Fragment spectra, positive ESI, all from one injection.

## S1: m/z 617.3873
strong (>30%): 89.060 [C4H9O2+] 459.257 [C21H40NaO9+ (loss of C9H18O2)] 475.252 [C21H40NaO10+ (loss of C9H18O)]
medium (5-30%): 133.086 171.063 [C6H12NaO4+] 197.079 [C8H14NaO4+] 199.094 [C8H16NaO4+] 213.074 [C8H14NaO5+] 215.090 [C8H16NaO5+] 359.169 [C15H28NaO8+]
Call: Tentative composition C30H58NaO11+. It comes off at 461 s.

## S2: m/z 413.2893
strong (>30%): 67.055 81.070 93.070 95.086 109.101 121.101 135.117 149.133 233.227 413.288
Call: Precursor loses C6H12O6 to 233.227. Tentative formulas, best first: C23H41O6+ (score 0.85, explains 100%). Assuming C23H41O6+: fragment formulas: 233.227 C17H29+, 149.133 C11H17+, 135.117 C10H15+, 121.101 C9H13+, 109.101 C8H13+, 95.086 C7H11+, 93.070 C7H9+, 81.070 C6H9+, 67.055 C5H7+. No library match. It comes off at 452 s.

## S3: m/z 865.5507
strong (>30%): 87.044 [C4H7O2+] 89.060 [C4H9O2+] 95.086 [C7H11+] 133.086 283.264 [C18H35O2+] 865.550 [precursor]
medium (5-30%): 67.055 [C5H7+] 73.029 [C3H5O2+] 79.055 [C6H7+] 81.070 [C6H9+]
Call: Ion C42H82NaO16+, likely [M+Na]+ of C42H82O16; structure open. This ion alone may not settle the call. It comes off at 453 s.

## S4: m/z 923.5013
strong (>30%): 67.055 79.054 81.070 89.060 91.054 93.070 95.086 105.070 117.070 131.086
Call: Small ions: 117.070 C9H9+, 105.070 C8H9+, 95.086 C7H11+, 93.070 C7H9+, 91.054 C7H7+, 89.060 C4H9O2+, 81.070 C6H9+, 79.054 C6H7+, 67.055 C5H7+. Commonly read as 91.054 (benzyl or tropylium), 89.060 (polyethylene glycol unit), though other structures fit. Formula: undetermined. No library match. It comes off at 457 s.

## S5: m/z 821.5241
strong (>30%): 89.060 [C4H9O2+] 821.526 [precursor]
medium (5-30%): 67.055 [C5H7+] 73.029 [C3H5O2+] 81.070 [C6H9+] 87.044 [C4H7O2+] 91.054 [C7H7+] 93.070 [C7H9+] 133.086 171.138 [C10H19O2+]
Call: Tentatively CCCCCCCC(=O)OCCOCCOCCOCCOCCOCCOCCOCCOCCOCCOCCOCCOC(=O)CCCCCCC or a related isomer (C40H78O15, [M+Na]+). This ion alone may not settle the call. It comes off at 455 s.

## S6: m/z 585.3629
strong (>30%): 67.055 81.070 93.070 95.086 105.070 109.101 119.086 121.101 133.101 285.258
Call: Tentative formulas, best first: C31H53O10+ (score 0.81, explains 100%). Assuming C31H53O10+: main product ions: 285.258 C21H33+, 121.101 C9H13+, 119.086 C9H11+, 109.101 C8H13+, 105.070 C8H9+, 95.086 C7H11+, 93.070 C7H9+, 81.070 C6H9+, 67.055 C5H7+. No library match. It comes off at 444 s.

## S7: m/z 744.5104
strong (>30%): 89.060 [C4H9O2+] 199.133 [C11H19O3+] 215.128 [C11H19O4+]
medium (5-30%): 67.055 [C5H7+] 73.029 [C3H5O2+] 87.044 [C4H7O2+] 99.044 [C5H7O2+] 109.101 [C8H13+] 127.076 [C7H11O2+] 133.086
Call: Ion C36H74NO14+, likely [M+NH4]+ of C36H70O14; structure open. It comes off at 455 s.

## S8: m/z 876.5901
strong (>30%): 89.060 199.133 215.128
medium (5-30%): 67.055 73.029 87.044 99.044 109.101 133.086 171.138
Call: Small ions: 171.138 C10H19O2+, 109.101 C8H13+, 99.044 C5H7O2+, 89.060 C4H9O2+, 87.044 C4H7O2+, 73.029 C3H5O2+, 67.055 C5H7+. Commonly read as 89.060 (polyethylene glycol unit), though other structures fit. Formula: undetermined. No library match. It comes off at 451 s.

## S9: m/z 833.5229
strong (>30%): 87.044 [C4H7O2+] 89.060 [C4H9O2+] 133.086 199.133 [C11H19O3+] 215.128 [C11H19O4+]
medium (5-30%): 67.055 [C5H7+] 73.029 [C3H5O2+] 81.070 [C6H9+] 109.101 [C8H13+] 200.137
Call: Ion C41H78NaO15+, likely [M+Na]+ of C41H78O15; structure open. This ion alone may not settle the call. It comes off at 450 s.

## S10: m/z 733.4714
strong (>30%): 733.472 [precursor]
medium (5-30%): 73.029 [C3H5O2+] 87.044 [C4H7O2+] 89.060 [C4H9O2+] 133.086
weak (<5%): 57.070 [C4H9+] 71.086 [C5H11+] 102.068 177.113 589.358 [C28H54NaO11+ (loss of C8H16O2)]
Call: Ion C36H70NaO13+, likely [M+Na]+ of C36H70O13; structure open. This ion alone may not settle the call. It comes off at 461 s.

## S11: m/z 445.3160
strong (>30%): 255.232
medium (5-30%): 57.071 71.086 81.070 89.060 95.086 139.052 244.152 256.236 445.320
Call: Tentative formulas, best first: C24H45O7+ (score 0.62, explains 77%). The first would be C24H44O7 as [M+H]+. Assuming C24H45O7+: peaks explained: 255.232 C16H31O2+, 95.086 C7H11+, 81.070 C6H9+, 71.086 C5H11+, 57.071 C4H9+. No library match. It comes off at 454 s.

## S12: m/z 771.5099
strong (>30%): 255.232 [C16H31O2+]
medium (5-30%): 89.060 [C4H9O2+] 103.039 [C4H7O3+] 133.086 256.236
weak (<5%): 87.044 [C4H7O2+]
Call: Tentative composition C38H75O15+. It comes off at 444 s.
Chance of each structure for C38H74O15 [M+H]+: 19% CCCCCCCCCCCCCC(=O)OCCOCCOCCOCCOCCOCCOCCOCCOCCOCCOCCOCC(=O)O (in silico); 81% other

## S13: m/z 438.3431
strong (>30%): 73.029 [C3H5O2+] 89.060 [C4H9O2+] 133.086
medium (5-30%): 57.070 [C4H9+] 71.086 [C5H11+] 81.070 [C6H9+] 85.101 [C6H13+] 177.112 239.149 [C10H23O6+ (loss of C12H25NO)] 393.322 [C21H45O6+ (loss of CH3NO)]
Call: Ion C22H48NO7+, likely [M+NH4]+ of C22H44O7; structure open. Likely class: Carboxylic acids and derivatives. It comes off at 444 s.

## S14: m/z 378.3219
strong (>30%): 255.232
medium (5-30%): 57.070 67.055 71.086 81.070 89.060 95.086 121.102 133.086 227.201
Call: Ion C20H44NO5+, likely [M+NH4]+ of C20H40O5; structure open. Much of the strong signal is not assigned to this ion. It comes off at 456 s.

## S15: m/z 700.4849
strong (>30%): 199.133 [C11H19O3+] 215.128 [C11H19O4+]
medium (5-30%): 67.055 [C5H7+] 73.029 [C3H5O2+] 87.044 [C4H7O2+] 89.060 [C4H9O2+] 99.044 [C5H7O2+] 109.101 [C8H13+] 127.076 [C7H11O2+] 133.086
Call: Ion C34H70NO13+, likely [M+NH4]+ of C34H66O13; structure open. It comes off at 456 s.

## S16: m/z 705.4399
strong (>30%): 243.121 [C10H20NaO5+] 547.310 [C25H48NaO11+ (loss of C9H18O2)] 563.305 [C25H48NaO12+ (loss of C9H18O)]
medium (5-30%): 111.042 [C4H8NaO2+] 155.068 [C6H12NaO3+] 171.063 [C6H12NaO4+] 199.094 [C8H16NaO4+] 241.105 [C10H18NaO5+] 287.146 [C12H24NaO6+] 375.200 [C16H32NaO8+]
Call: Ion C34H66NaO13+, likely [M+Na]+ of C34H66O13; structure open. It comes off at 456 s.
Chance of each structure for C34H66O13 [M+Na]+: 12% CCCCCCCCC1OOC(CCCCCCCC(=O)OCCOCCOCCOCCOCCOCCOCCOCCO)O1 (in silico); 5% C=CCOCCOCCOCCOCCOCCOCCOCCOCCOCCOCCOCCOC(=O)CCCCCCCC; 83% other

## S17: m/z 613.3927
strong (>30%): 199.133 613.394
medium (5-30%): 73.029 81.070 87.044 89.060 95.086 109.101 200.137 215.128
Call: Small ions: 109.101 C8H13+, 95.086 C7H11+, 89.060 C4H9O2+, 87.044 C4H7O2+, 81.070 C6H9+, 73.029 C3H5O2+. Commonly read as 89.060 (polyethylene glycol unit), though other structures fit. Tentative formulas, best first: C31H58NaO10+ (score 0.12, explains 95%). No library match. It comes off at 460 s.

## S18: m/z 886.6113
strong (>30%): 89.060 [C4H9O2+] 185.118 [C10H17O3+] 227.201 [C14H27O2+]
medium (5-30%): 81.070 [C6H9+] 87.044 [C4H7O2+] 91.054 [C7H7+] 95.086 [C7H11+] 119.086 [C9H11+] 133.086 229.144 [C12H21O4+]
Call: Tentative composition C44H88NO16+. It comes off at 460 s.
Chance of each structure for C44H84O16 [M+NH4]+: 12% CCCCCCCCCCCC(=O)OCCOCCOCCOCCOCCOCCOCCOCCOCCOCCOCCOC(=O)CCCCCCCCC(=O)O (in silico); 88% other

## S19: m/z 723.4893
strong (>30%): 89.060 [C4H9O2+] 215.128 [C11H19O4+] 227.201 [C14H27O2+]
medium (5-30%): 67.055 [C5H7+] 81.070 [C6H9+] 87.044 [C4H7O2+] 93.070 [C7H9+] 95.086 [C7H11+] 133.086 228.204
Call: Tentative composition C37H71O13+. This ion alone may not settle the call. It comes off at 454 s.

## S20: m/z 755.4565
strong (>30%): 81.070 [C6H9+] 89.060 [C4H9O2+] 93.070 [C7H9+] 95.086 [C7H11+] 107.086 [C8H11+] 119.086 [C9H11+] 121.101 [C9H13+] 131.086 133.101 145.102 [C11H13+]
Call: Tentative composition C38H68NaO13+. This ion alone may not settle the call. It comes off at 447 s.

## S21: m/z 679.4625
strong (>30%): 89.060 [C4H9O2+] 133.086 215.128 [C11H19O4+] 227.201 [C14H27O2+]
medium (5-30%): 67.055 [C5H7+] 79.054 [C6H7+] 81.070 [C6H9+] 87.044 [C4H7O2+] 93.070 [C7H9+] 95.086 [C7H11+]
Call: Tentative composition C35H67O12+. This ion alone may not settle the call. It comes off at 457 s.

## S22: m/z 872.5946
strong (>30%): 215.128 [C11H19O4+] 227.201 [C14H27O2+]
medium (5-30%): 67.055 [C5H7+] 81.070 [C6H9+] 89.060 [C4H9O2+] 93.070 [C7H9+] 95.086 [C7H11+] 99.044 [C5H7O2+] 133.086 228.204
Call: Ion C43H86NO16+, likely [M+NH4]+ of C43H82O16; structure open. It comes off at 449 s.
Chance of each structure for C43H82O16 [M+NH4]+: 15% CCCCCCCCCCCC(=O)OCCOCCOCCOCCOCCOCCOCCOCCOCCOCCOCCOC(=O)CCCCCCCC(=O)O (in silico); 85% other

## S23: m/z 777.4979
strong (>30%): 89.060 [C4H9O2+] 133.086 777.498 [precursor]
medium (5-30%): 57.070 [C4H9+] 71.086 [C5H11+] 73.029 [C3H5O2+] 81.070 [C6H9+] 87.044 [C4H7O2+] 93.070 [C7H9+] 95.086 [C7H11+]
Call: Tentatively CCCCCCCC(=O)OCCOCCOCCOCCOCCOCCOCCOCCOCCOCCOCCOC(=O)CCCCCCC or a related isomer (C38H74O14, [M+Na]+). This ion alone may not settle the call. It comes off at 458 s.

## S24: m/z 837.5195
strong (>30%): 87.044 [C4H7O2+] 89.060 [C4H9O2+] 91.054 [C7H7+] 93.070 [C7H9+] 95.085 [C7H11+] 131.086 133.086 837.521 [precursor]
medium (5-30%): 67.054 [C5H7+] 79.054 [C6H7+]
Call: Ion C40H78NaO16+, likely [M+Na]+ of C40H78O16; structure open. This ion alone may not settle the call. It comes off at 442 s.

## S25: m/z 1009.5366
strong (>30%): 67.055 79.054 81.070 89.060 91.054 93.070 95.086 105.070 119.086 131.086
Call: Small ions: 119.086 C9H11+, 105.070 C8H9+, 95.086 C7H11+, 93.070 C7H9+, 91.054 C7H7+, 89.060 C4H9O2+, 81.070 C6H9+, 79.054 C6H7+, 67.055 C5H7+. Commonly read as 91.054 (benzyl or tropylium), 89.060 (polyethylene glycol unit), though other structures fit. Formula: undetermined. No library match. It comes off at 458 s.

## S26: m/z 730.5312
strong (>30%): 255.232 [C16H31O2+]
medium (5-30%): 89.060 [C4H9O2+] 133.086 256.236
Call: Likely CCCCCCCCCCCCCC(=O)OCCOCCOCCOCCOCCOCCOCCOCCOCCOCCOCCO or a close isomer (C36H72O13, [M+NH4]+). It comes off at 444 s.
Chance of each structure for C36H72O13 [M+NH4]+: 74% CCCCCCCCCCCCCC(=O)OCCOCCOCCOCCOCCOCCOCCOCCOCCOCCOCCO; 26% other

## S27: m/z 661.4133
strong (>30%): 503.283 [C23H44NaO10+ (loss of C9H18O2)] 519.278 [C23H44NaO11+ (loss of C9H18O)]
medium (5-30%): 111.042 [C4H8NaO2+] 199.094 [C8H16NaO4+] 215.089 [C8H16NaO5+] 241.105 [C10H18NaO5+] 243.121 [C10H20NaO5+] 285.131 [C12H22NaO6+] 331.173 [C14H28NaO7+] 403.194 [C17H32NaO9+]
Call: Tentative composition C32H62NaO12+. It comes off at 457 s.
Chance of each structure for C32H62O12 [M+Na]+: 10% CCCCCCCCC1OOC(CCCCCCCC(=O)OCCOCCOCCOCCOCCOCCOCCO)O1 (in silico); 90% other

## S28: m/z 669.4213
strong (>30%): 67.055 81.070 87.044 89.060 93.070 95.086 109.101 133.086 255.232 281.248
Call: Tentative formulas, best first: C36H61O11+ (score 0.84, explains 96%). The first would be C36H60O11 as [M+H]+. Assuming C36H61O11+: fragment formulas: 281.248 C18H33O2+, 255.232 C16H31O2+, 109.101 C8H13+, 95.086 C7H11+, 93.070 C7H9+, 89.060 C4H9O2+, 87.044 C4H7O2+, 81.070 C6H9+, 67.055 C5H7+. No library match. It comes off at 457 s.

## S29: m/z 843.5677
strong (>30%): 171.138 [C10H19O2+]
medium (5-30%): 67.055 [C5H7+] 81.070 [C6H9+] 89.060 [C4H9O2+] 93.070 [C7H9+] 95.086 [C7H11+] 121.101 [C9H13+] 131.086 143.107 [C8H15O2+] 199.170 [C12H23O2+]
Call: Tentative composition C42H83O16+. This ion alone may not settle the call. It comes off at 454 s.

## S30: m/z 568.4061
strong (>30%): 87.044 [C4H7O2+] 115.076 [C6H11O2+] 227.201 [C14H27O2+]
medium (5-30%): 57.070 [C4H9+] 71.086 [C5H11+] 73.029 [C3H5O2+] 89.060 [C4H9O2+] 133.086 228.205
weak (<5%): 85.101 [C6H13+]
Call: Tentatively CCCCCCCCCCCC(=O)OCCOCCOCCOCCOCCOCCOCCC(=O)OC or a related isomer (C28H54O10, [M+NH4]+). It comes off at 444 s.
Chance of each structure for C28H54O10 [M+NH4]+: 41% CCCCCCCCCCCC(=O)OCCOCCOCCOCCOCCOCCOCCC(=O)OC; 26% CCCCCCCCCCCC(=O)OCCOCCOCCOCCOCCOCCOCCOC(C)=O; 33% other

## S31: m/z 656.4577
strong (>30%): 199.133 [C11H19O3+]
medium (5-30%): 67.055 [C5H7+] 73.029 [C3H5O2+] 87.044 [C4H7O2+] 89.060 [C4H9O2+] 99.044 [C5H7O2+] 109.101 [C8H13+] 127.076 [C7H11O2+] 133.086 215.128 [C11H19O4+]
Call: Ion C32H66NO12+, likely [M+NH4]+ of C32H62O12; structure open. It comes off at 457 s.

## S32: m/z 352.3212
strong (>30%): 67.055 [C5H7+] 81.070 [C6H9+] 83.086 [C6H11+] 95.086 [C7H11+] 109.101 [C8H13+] 335.295 [C22H39O2+ (loss of NH3)]
medium (5-30%): 69.070 [C5H9+] 97.101 [C7H13+] 121.101 [C9H13+] 123.117 [C9H15+]
Call: Tentatively the lipid FA 22:3 (C22H38O2, [M+NH4]+). It comes off at 453 s.

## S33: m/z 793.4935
strong (>30%): 793.494 [precursor]
medium (5-30%): 67.055 [C5H7+] 81.070 [C6H9+] 87.044 [C4H7O2+] 89.060 [C4H9O2+] 91.054 [C7H7+] 93.070 [C7H9+] 131.085 133.086 735.485 [C36H72NaO13+ (loss of C2H2O2)]
Call: Tentative composition C38H74NaO15+. This ion alone may not settle the call. It comes off at 443 s.

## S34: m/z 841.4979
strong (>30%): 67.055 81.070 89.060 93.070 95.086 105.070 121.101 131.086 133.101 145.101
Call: Small ions: 145.101 C11H13+, 121.101 C9H13+, 105.070 C8H9+, 95.086 C7H11+, 93.070 C7H9+, 89.060 C4H9O2+, 81.070 C6H9+, 67.055 C5H7+. Commonly read as 89.060 (polyethylene glycol unit), though other structures fit. Formula: undetermined. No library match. It comes off at 447 s.

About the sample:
Mass spectrometer: Q Exactive
Run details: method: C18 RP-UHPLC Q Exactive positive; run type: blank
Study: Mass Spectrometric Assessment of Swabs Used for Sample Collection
